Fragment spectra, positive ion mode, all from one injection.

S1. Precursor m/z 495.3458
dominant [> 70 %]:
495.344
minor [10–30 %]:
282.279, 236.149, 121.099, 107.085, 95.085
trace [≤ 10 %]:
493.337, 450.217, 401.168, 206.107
Fragments with one fitting formula: 95.085 C7H11+. No confident formula. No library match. Elutes at 351 s.

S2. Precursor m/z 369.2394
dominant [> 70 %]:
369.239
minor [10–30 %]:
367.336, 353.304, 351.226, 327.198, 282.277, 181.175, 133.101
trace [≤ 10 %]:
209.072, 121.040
Fragments with one fitting formula: 133.101 C10H13+. No confident formula. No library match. Elutes at 351 s.

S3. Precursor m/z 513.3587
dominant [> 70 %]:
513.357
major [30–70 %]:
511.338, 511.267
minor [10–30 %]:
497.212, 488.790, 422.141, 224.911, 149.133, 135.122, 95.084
Fragments with one fitting formula: 149.133 C11H17+. No confident formula. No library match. Elutes at 308 s.

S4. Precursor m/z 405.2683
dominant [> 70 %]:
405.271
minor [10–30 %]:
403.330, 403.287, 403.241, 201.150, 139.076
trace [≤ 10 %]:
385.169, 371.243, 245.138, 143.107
Fragments with one fitting formula: 143.107 C8H15O2+, 139.076 C8H11O2+. No confident formula. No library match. Elutes at 317 s.

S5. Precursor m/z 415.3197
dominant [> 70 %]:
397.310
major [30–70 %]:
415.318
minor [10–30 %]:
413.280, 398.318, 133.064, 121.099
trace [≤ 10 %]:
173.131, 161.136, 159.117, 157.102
Likely formula C27H42O3 ([M+H]+, ion C27H43O3+). Elutes at 319 s.
Peak assignments: 133.064: C9H9O+ | 157.102: C12H13+ | 159.117: C12H15+ | 397.310: C27H41O2+ (H2O lost) | 398.318: C27H42O2+• | 415.318: C27H43O3+ (precursor)

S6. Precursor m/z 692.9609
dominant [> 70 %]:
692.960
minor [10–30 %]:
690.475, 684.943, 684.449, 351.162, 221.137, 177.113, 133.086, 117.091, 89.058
Fragments with one fitting formula: 133.086 C6H13O3+. Commonly read as 133.086 (polyethylene glycol unit), though other structures fit. No confident formula. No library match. Elutes at 370 s.

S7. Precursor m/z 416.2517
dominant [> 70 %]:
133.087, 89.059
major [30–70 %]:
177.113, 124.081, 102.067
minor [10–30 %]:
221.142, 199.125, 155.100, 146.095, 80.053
Fragments with one fitting formula: 133.087 C6H13O3+. Commonly read as 133.087 (polyethylene glycol unit), though other structures fit. No confident formula. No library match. Elutes at 209 s.
